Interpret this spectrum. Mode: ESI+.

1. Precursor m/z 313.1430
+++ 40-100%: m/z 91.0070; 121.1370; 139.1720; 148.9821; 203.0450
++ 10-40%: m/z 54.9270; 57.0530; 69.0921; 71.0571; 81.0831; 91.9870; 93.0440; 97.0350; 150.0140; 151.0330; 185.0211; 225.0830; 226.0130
Unknown. Retention 28.5 min.

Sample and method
Organism or sample type: Homo sapiens
Mass spectrometer: Orbitrap Eclipse
Material: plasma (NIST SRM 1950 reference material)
Method: MS/MS in quadrupole linear ion trap
Study: Maximizing MS/MS Acquisition for Lipidomics Using Capillary Separation and Orbitrap Tribrid Mass Spectrometer
MassIVE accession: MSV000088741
